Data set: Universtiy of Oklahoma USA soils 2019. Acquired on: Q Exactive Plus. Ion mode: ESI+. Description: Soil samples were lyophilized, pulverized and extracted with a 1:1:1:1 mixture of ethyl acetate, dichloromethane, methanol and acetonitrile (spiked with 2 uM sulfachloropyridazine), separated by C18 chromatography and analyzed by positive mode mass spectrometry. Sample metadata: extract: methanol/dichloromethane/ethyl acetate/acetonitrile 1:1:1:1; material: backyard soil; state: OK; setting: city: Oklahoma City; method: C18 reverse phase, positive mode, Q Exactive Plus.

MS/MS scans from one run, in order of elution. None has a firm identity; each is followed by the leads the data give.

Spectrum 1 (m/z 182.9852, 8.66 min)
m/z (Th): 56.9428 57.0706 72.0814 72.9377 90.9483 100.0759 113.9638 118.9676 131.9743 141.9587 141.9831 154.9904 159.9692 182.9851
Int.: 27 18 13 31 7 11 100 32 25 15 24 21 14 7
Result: Likely inorganic or metal-containing ion. (p = 0.80)

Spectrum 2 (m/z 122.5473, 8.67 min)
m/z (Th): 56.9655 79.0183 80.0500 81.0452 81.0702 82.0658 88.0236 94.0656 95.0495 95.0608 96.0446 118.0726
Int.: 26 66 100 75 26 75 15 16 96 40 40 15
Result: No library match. Formula: undetermined.

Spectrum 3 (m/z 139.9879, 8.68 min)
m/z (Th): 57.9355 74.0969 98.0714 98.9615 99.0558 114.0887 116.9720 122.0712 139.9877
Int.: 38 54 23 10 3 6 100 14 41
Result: Likely inorganic or metal-containing ion. This scan alone may not settle the call. (p = 0.78)

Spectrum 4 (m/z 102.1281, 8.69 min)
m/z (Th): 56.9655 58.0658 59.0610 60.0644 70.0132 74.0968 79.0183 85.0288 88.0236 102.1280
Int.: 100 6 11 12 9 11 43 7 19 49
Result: Tentative composition C6H16N+. Much of the strong signal is not assigned to this ion.

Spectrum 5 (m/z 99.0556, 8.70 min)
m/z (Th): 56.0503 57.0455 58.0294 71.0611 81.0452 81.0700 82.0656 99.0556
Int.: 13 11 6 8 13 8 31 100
label: [C3H6N+ loss of HNCO] [C2H5N2+ loss of C2H2O] [C2H4NO+ loss of C2H3N] [C3H7N2+ loss of CO] [C4H5N2+ loss of H2O] - - [C4H7N2O+ (precursor)]
Result: C4H7N2O+; most likely C4H6N2O as [M+H]+. No structure assigned. (p = 0.81)

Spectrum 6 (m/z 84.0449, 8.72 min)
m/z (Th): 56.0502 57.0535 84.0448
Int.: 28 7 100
label: [C3H6N+ loss of CO] - [C4H6NO+ (precursor)]
Result: Tentative composition C4H6NO+. (p = 0.71)

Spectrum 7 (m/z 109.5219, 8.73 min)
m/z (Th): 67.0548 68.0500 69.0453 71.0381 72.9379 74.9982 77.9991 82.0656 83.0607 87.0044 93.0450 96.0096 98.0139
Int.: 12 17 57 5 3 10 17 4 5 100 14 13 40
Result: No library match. Formula: undetermined.

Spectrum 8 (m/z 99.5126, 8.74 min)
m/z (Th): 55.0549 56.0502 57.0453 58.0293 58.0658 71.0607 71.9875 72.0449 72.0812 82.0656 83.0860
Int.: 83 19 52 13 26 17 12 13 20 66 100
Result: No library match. Formula: undetermined.
